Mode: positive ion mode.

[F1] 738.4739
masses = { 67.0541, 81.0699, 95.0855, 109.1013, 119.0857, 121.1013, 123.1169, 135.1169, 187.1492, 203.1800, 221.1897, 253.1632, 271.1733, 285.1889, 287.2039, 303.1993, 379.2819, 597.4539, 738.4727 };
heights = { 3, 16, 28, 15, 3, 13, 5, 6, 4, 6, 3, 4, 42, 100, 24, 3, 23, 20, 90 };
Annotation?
Precursor loses C2H8NO4P to 597.4539. Low-mass fragments fit 135.1169 C10H15+, 123.1169 C9H15+, 109.1013 C8H13+, 95.0855 C7H11+, 81.0699 C6H9+. tR 966 s.

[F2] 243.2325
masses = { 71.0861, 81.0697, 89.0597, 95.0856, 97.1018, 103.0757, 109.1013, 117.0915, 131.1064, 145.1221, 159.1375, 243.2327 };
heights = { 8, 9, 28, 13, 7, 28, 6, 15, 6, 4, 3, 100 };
ann = ["C5H11+ (C10H20O2 lost)", "C6H9+ (C9H22O2 lost)", "", "C7H11+ (C8H20O2 lost)", "C7H13+ (C8H18O2 lost)", "C5H11O2+ (C10H20 lost)", "C8H13+ (C7H18O2 lost)", "C6H13O2+ (C9H18 lost)", "C7H15O2+ (C8H16 lost)", "C8H17O2+ (C7H14 lost)", "C9H19O2+ (C6H12 lost)", "C15H31O2+ precursor"]
Annotation?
Likely Pentadecanoic acid, CCCCCCCCCCCCCCC(=O)O or a close isomer (C15H30O2, [M+H]+). Likely class: Fatty Acyls. tR 967 s.
Ranked candidates for C15H30O2 [M+H]+: Pentadecanoic acid, CCCCCCCCCCCCCCC(=O)O: 39%; Methyl tetradecanoate, CCCCCCCCCCCCCC(=O)OC: 7%; other: 54%

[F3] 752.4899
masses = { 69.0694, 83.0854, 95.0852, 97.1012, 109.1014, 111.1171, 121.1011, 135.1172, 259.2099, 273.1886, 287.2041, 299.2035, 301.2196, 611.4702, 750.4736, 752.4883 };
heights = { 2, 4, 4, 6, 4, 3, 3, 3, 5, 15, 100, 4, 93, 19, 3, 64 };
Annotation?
Precursor loses C2H8NO4P to 611.4702. Low-mass fragments fit 97.1012 C7H13+. tR 967 s.

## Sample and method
Sample origin: Vibrio
Mass spectrometer: impact II
Preparation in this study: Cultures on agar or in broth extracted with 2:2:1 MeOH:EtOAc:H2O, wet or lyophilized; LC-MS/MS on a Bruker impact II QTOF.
Extract: Lyophilized
Medium: agar
Strain: Of5-H9
Project: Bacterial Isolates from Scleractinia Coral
